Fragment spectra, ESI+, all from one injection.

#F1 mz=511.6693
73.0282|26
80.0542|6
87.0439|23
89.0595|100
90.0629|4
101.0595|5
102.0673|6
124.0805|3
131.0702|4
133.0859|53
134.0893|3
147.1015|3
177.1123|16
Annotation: Small ions: 89.0595 C4H9O2+, 87.0439 C4H7O2+, 73.0282 C3H5O2+. Commonly read as 89.0595 (polyethylene glycol unit), though other structures fit. Elutes at 7.1 min.

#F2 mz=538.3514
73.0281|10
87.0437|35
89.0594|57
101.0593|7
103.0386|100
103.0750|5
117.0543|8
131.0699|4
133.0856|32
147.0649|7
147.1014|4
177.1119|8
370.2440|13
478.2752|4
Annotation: Candidate ion formulas, none certain: C26H53NO8P+ (score 0.76, explains 97%). If right, neutral C26H52NO8P, [M+H]+. If C26H53NO8P+: fragment formulas: 147.0649 C6H11O4+, 131.0699 C6H11O3+, 117.0543 C5H9O3+, 103.0750 C5H11O2+, 103.0386 C4H7O3+, 101.0593 C5H9O2+, 89.0594 C4H9O2+, 87.0437 C4H7O2+, 73.0281 C3H5O2+. Elutes at 7.2 min.

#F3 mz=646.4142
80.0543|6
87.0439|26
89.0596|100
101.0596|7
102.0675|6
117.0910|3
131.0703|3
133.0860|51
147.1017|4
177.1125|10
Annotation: Small ions: 101.0596 C5H9O2+, 89.0596 C4H9O2+, 87.0439 C4H7O2+. Commonly read as 89.0596 (polyethylene glycol unit), though other structures fit. Elutes at 7.3 min.

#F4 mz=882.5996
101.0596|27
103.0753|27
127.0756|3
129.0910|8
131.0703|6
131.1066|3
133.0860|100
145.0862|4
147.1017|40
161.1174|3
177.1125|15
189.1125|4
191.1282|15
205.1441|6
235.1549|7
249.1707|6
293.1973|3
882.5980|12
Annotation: Best ion formula, uncertain: C41H88NO18+. Confidence 0.52. Elutes at 7.3 min.
Fragment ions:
101.0596 C5H9O2+
103.0753 C5H11O2+
129.0910 C7H13O2+
131.0703 C6H11O3+
145.0862 C7H13O3+
147.1017 C7H15O3+
191.1282 C9H19O4+
205.1441 C10H21O4+
235.1549 C11H23O5+
882.5980 C41H88NO18+ precursor

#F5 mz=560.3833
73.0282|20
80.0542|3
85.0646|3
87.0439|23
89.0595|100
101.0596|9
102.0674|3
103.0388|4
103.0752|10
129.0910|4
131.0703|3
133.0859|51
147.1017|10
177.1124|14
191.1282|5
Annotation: Small ions: 147.1017 C7H15O3+, 103.0752 C5H11O2+, 101.0596 C5H9O2+, 89.0595 C4H9O2+, 87.0439 C4H7O2+, 73.0282 C3H5O2+. Commonly read as 89.0595 (polyethylene glycol unit), though other structures fit. Elutes at 7.4 min.

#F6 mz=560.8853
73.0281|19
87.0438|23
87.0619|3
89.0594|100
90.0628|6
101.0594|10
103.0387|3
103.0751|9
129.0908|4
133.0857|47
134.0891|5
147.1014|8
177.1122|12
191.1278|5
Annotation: Small ions: 147.1014 C7H15O3+, 103.0751 C5H11O2+, 101.0594 C5H9O2+, 89.0594 C4H9O2+, 87.0438 C4H7O2+, 73.0281 C3H5O2+. Commonly read as 89.0594 (polyethylene glycol unit), though other structures fit. Elutes at 7.4 min.

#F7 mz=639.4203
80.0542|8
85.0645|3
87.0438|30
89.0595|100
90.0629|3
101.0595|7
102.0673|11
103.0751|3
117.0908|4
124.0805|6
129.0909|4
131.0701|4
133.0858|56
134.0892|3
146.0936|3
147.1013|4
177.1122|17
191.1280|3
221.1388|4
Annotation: Small ions: 101.0595 C5H9O2+, 89.0595 C4H9O2+, 87.0438 C4H7O2+. Commonly read as 89.0595 (polyethylene glycol unit), though other structures fit. Elutes at 7.5 min.

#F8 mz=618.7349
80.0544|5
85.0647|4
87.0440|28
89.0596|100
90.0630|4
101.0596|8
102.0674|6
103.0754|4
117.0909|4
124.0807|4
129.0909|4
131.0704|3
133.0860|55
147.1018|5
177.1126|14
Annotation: Small ions: 147.1018 C7H15O3+, 101.0596 C5H9O2+, 89.0596 C4H9O2+, 87.0440 C4H7O2+. Commonly read as 89.0596 (polyethylene glycol unit), though other structures fit. Elutes at 7.5 min.

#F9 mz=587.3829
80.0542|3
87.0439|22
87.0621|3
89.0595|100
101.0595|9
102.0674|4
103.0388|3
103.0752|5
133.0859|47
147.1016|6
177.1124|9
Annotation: Small ions: 147.1016 C7H15O3+, 103.0752 C5H11O2+, 101.0595 C5H9O2+, 89.0595 C4H9O2+, 87.0439 C4H7O2+. Commonly read as 89.0595 (polyethylene glycol unit), though other structures fit. Candidate ion formulas, none certain: C30H56N2O7P+ (score 0.39, explains 85%). Elutes at 7.5 min.

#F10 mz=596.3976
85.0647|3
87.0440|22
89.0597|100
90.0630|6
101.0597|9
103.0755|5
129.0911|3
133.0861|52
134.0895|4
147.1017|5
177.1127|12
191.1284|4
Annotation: Small ions: 101.0597 C5H9O2+, 89.0597 C4H9O2+, 87.0440 C4H7O2+. Commonly read as 89.0597 (polyethylene glycol unit), though other structures fit. Elutes at 7.5 min.

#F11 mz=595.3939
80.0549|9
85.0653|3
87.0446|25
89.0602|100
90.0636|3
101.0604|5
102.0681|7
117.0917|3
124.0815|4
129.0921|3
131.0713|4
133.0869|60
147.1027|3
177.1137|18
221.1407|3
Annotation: Small ions: 89.0602 C4H9O2+, 87.0446 C4H7O2+. Commonly read as 89.0602 (polyethylene glycol unit), though other structures fit. Elutes at 7.5 min.

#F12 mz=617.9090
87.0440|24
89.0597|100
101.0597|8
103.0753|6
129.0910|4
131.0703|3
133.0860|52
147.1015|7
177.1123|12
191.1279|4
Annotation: Small ions: 147.1015 C7H15O3+, 103.0753 C5H11O2+, 101.0597 C5H9O2+, 89.0597 C4H9O2+, 87.0440 C4H7O2+. Commonly read as 89.0597 (polyethylene glycol unit), though other structures fit. Elutes at 7.5 min.

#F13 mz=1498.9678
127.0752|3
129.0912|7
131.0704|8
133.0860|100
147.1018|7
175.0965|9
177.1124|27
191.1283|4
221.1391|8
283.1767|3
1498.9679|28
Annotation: Small ions: 147.1018 C7H15O3+, 131.0704 C6H11O3+, 129.0912 C7H13O2+. Elutes at 7.6 min.

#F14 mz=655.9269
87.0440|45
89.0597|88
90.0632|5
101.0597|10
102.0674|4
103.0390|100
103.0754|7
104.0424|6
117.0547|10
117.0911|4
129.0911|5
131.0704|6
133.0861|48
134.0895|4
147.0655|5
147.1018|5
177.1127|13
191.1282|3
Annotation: Small ions: 147.0655 C6H11O4+, 131.0704 C6H11O3+, 129.0911 C7H13O2+, 117.0547 C5H9O3+, 103.0754 C5H11O2+, 103.0390 C4H7O3+, 101.0597 C5H9O2+, 89.0597 C4H9O2+, 87.0440 C4H7O2+. Commonly read as 89.0597 (polyethylene glycol unit), though other structures fit. Elutes at 7.6 min.

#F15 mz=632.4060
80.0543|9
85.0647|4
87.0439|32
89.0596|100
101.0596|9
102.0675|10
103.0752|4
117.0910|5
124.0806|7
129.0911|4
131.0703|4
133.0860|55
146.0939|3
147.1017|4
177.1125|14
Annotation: Small ions: 101.0596 C5H9O2+, 89.0596 C4H9O2+, 87.0439 C4H7O2+. Commonly read as 89.0596 (polyethylene glycol unit), though other structures fit. Elutes at 7.8 min.

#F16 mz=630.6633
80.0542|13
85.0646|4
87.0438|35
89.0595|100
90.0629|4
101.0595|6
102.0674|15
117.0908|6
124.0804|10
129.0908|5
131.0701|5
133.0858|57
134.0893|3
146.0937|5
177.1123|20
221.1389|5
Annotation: Small ions: 117.0908 C6H13O2+, 101.0595 C5H9O2+, 89.0595 C4H9O2+, 87.0438 C4H7O2+. Commonly read as 89.0595 (polyethylene glycol unit), though other structures fit. Elutes at 7.9 min.

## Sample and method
Organism: Burkholderia
Instrument: Orbitrap ID-X
Medium: M9
Method: Orbitrap ID-X LC-MS/MS
Extract: XAD resin
Project: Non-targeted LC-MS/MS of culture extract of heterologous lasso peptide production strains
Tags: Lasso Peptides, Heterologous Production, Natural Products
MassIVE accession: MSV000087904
